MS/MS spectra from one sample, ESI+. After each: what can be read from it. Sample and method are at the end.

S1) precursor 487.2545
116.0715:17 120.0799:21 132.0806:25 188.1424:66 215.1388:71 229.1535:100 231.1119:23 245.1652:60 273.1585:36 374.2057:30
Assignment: Assigned ions: 374.2057 C20H28N3O4+, 273.1585 C16H21N2O2+, 245.1652 C15H21N2O+, 229.1535 C11H21N2O3+, 215.1388 C10H19N2O3+, 188.1424 C13H18N+. C25H35N4O6+; most likely C25H34N4O6 as [M+H]+. No structure assigned. Retention time: 6.0 min.

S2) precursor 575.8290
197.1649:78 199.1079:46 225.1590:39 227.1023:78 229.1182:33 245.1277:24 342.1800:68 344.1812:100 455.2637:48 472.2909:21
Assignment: No formula scored well. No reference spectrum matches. Retention time: 6.1 min.

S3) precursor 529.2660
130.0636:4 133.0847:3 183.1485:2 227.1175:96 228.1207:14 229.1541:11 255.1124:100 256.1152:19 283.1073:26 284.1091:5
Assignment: Tentative composition C27H37N4O7+. This ion alone may not settle the call. Retention time: 6.5 min.

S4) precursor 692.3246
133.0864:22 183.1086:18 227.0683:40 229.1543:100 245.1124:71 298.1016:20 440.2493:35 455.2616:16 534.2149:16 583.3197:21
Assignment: Fragments with one fitting formula: 133.0864 C6H13O3+. Commonly read as 133.0864 (polyethylene glycol unit), though other structures fit. No formula scored well. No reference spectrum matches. Retention time: 6.5 min.

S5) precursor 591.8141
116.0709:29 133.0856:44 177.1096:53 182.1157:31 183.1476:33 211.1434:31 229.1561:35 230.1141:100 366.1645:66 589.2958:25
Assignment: Fragments with one fitting formula: 116.0709 C5H10NO2+. No formula scored well. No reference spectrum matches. Retention time: 6.5 min.

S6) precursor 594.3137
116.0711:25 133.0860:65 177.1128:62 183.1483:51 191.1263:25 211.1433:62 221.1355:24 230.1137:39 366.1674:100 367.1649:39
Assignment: Main product ions: 211.1433 C11H19N2O2+, 133.0860 C6H13O3+. C28H44N5O9+; most likely C28H43N5O9 as [M+H]+. No structure assigned. Retention time: 6.6 min.

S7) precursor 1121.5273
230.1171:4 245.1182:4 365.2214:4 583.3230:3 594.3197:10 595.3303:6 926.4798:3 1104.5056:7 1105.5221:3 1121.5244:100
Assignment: Losses from the precursor: NH3 to 1104.5056. No formula scored well. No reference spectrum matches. Retention time: 6.6 min.

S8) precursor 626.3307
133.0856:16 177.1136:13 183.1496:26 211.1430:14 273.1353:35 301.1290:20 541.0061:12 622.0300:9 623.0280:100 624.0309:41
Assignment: Main product ions: 273.1353 C14H17N4O2+, 183.1496 C10H19N2O+. C31H44N7O7+; most likely C31H43N7O7 as [M+H]+. No structure assigned. Much of the strong signal is not assigned to this ion. Retention time: 6.7 min.

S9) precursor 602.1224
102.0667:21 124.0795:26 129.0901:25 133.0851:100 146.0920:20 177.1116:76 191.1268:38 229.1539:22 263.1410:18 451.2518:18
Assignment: Fragments with one fitting formula: 146.0920 C5H12N3O2+. No formula scored well. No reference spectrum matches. Retention time: 6.7 min.

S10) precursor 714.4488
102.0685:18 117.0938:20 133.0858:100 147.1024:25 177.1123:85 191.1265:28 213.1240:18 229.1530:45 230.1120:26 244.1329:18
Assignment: Fragments with one fitting formula: 147.1024 C7H15O3+. No formula scored well. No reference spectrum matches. Retention time: 6.7 min.

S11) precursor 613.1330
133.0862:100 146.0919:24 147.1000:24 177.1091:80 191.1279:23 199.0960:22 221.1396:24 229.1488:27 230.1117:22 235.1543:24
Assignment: Fragments with one fitting formula: 146.0919 C5H12N3O2+, 133.0862 C6H13O3+. Commonly read as 133.0862 (polyethylene glycol unit), though other structures fit. No formula scored well. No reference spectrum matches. Retention time: 6.7 min.

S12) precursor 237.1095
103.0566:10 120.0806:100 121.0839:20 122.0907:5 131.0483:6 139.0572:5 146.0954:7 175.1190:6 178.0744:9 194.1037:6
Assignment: Fragments with one fitting formula: 120.0806 C8H10N+. Commonly read as 120.0806 (phenylalanine immonium), though other structures fit. No formula scored well. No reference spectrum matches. Retention time: 6.7 min.

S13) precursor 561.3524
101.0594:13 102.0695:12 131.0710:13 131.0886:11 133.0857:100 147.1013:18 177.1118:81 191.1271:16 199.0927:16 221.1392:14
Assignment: Fragments with one fitting formula: 131.0710 C6H11O3+. No formula scored well. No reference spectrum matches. Retention time: 6.8 min.

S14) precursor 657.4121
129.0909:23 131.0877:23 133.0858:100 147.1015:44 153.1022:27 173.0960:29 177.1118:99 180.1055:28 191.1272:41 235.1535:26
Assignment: No formula scored well. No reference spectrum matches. Retention time: 7.0 min.

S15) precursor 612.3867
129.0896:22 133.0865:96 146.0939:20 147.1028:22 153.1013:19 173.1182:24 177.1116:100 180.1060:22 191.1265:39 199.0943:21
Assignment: Fragments with one fitting formula: 173.1182 C9H17O3+, 133.0865 C6H13O3+. Commonly read as 133.0865 (polyethylene glycol unit), though other structures fit. No formula scored well. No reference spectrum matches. Retention time: 7.1 min.

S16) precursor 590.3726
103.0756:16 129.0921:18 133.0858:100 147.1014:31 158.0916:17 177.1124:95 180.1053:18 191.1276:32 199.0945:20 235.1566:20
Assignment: Fragments with one fitting formula: 158.0916 C6H12N3O2+, 103.0756 C5H11O2+. No formula scored well. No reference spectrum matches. Retention time: 7.1 min.

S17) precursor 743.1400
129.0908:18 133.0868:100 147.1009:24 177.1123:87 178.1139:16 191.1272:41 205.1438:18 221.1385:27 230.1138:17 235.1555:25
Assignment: Fragments with one fitting formula: 133.0868 C6H13O3+. Commonly read as 133.0868 (polyethylene glycol unit), though other structures fit. No formula scored well. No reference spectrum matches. Retention time: 7.1 min.

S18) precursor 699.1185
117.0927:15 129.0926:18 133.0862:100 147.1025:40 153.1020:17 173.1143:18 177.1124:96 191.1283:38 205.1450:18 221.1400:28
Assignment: Fragments with one fitting formula: 147.1025 C7H15O3+, 133.0862 C6H13O3+. Commonly read as 133.0862 (polyethylene glycol unit), though other structures fit. No formula scored well. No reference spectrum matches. Retention time: 7.1 min.

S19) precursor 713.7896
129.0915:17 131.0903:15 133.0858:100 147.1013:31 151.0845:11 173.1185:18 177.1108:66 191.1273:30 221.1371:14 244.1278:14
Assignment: Fragments with one fitting formula: 129.0915 C7H13O2+. No formula scored well. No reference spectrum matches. Retention time: 7.1 min.

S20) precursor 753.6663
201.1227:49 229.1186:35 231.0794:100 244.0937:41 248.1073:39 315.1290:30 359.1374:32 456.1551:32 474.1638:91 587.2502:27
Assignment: No formula scored well. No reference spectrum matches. Retention time: 7.2 min.

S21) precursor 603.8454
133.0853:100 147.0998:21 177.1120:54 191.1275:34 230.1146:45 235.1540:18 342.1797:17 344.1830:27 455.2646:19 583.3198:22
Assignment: No formula scored well. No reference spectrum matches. Retention time: 7.2 min.

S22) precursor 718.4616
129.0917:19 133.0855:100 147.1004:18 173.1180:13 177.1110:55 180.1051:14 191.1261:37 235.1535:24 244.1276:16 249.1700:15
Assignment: Fragments with one fitting formula: 173.1180 C9H17O3+, 129.0917 C7H13O2+. No formula scored well. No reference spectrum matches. Retention time: 7.3 min.

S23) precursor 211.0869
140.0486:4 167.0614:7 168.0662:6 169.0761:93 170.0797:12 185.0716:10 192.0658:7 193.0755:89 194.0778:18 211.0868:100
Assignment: Losses from the precursor: H2O to 193.0755, C2H2O to 169.0761. Tentative composition C13H11N2O+. This spectrum alone may not be enough to confirm it. Retention time: 7.3 min.
Ranked candidates for C13H10N2O [M+H]+: 51% 1-acetyl beta carboline, CC(=O)c1nccc2c1[nH]c1ccccc12 | 49% something else

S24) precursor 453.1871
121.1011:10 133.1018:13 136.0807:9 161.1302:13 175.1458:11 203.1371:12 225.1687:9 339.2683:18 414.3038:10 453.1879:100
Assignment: Fragments with one fitting formula: 133.1018 C10H13+, 121.1011 C9H13+. No formula scored well. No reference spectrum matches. Retention time: 7.5 min.

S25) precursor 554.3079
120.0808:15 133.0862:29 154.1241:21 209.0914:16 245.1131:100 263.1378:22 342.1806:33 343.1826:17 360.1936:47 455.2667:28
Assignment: Fragments with one fitting formula: 133.0862 C6H13O3+, 120.0808 C8H10N+. Commonly read as 133.0862 (polyethylene glycol unit), 120.0808 (phenylalanine immonium), though other structures fit. No formula scored well. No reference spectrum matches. Retention time: 7.5 min.

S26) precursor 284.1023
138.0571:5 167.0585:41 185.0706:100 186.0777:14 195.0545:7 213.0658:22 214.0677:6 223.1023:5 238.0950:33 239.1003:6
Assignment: Peaks explained: 213.0658 C12H9N2O2+, 195.0545 C12H7N2O+, 185.0706 C11H9N2O+. Tentatively 2-(9H-pyrido[3,4-b]indole-3-carbonylamino)propanoic acid, CC(NC(=O)c1cc2c(cn1)[nH]c1ccccc12)C(=O)O (C15H13N3O3, [M+H]+). Class: Indoles and derivatives. Retention time: 8.2 min.
Ranked candidates for C15H13N3O3 [M+H]+: 50% 2-(9H-pyrido[3,4-b]indole-3-carbonylamino)propanoic acid, CC(NC(=O)c1cc2c(cn1)[nH]c1ccccc12)C(=O)O | 8% CC(NC(=O)c1nccc2c1[nH]c1ccccc12)C(=O)O (in silico) | 42% something else

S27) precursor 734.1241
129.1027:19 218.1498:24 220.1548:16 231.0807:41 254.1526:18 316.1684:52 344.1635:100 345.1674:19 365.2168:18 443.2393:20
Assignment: Fragments with one fitting formula: 129.1027 C6H13N2O+. No formula scored well. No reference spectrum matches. Retention time: 8.2 min.

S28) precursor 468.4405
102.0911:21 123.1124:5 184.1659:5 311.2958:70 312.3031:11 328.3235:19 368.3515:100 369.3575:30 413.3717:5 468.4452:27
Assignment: Tentatively CCCCCCCCCCCCCCCCCC(=O)OCCN1C(C)(C)CC(O)CC1(C)C or a related isomer (C29H57NO3, [M+H]+). This scan alone may not settle the call. Retention time: 8.3 min.
Ranked candidates for C29H57NO3 [M+H]+: 65% CCCCCCCCCCCCCCCCCC(=O)OCCN1C(C)(C)CC(O)CC1(C)C | 35% something else

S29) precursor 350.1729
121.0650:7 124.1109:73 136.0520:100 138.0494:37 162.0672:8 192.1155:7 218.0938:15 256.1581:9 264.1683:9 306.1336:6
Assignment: Fragments with one fitting formula: 121.0650 C8H9O+. No formula scored well. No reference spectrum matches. Retention time: 8.4 min.

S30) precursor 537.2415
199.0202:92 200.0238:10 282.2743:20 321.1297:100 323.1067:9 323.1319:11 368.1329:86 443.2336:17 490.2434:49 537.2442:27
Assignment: Tentative formulas, best first: C30H37N2O5S+ 0.10. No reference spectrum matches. Retention time: 8.6 min.

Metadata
MS platform: maXis
This injection: medium: BHI with XAD16; run type: medium control; extract: methanol-water (4:1); method: C18 reversed phase, maXis Q-TOF, ESI positive
Data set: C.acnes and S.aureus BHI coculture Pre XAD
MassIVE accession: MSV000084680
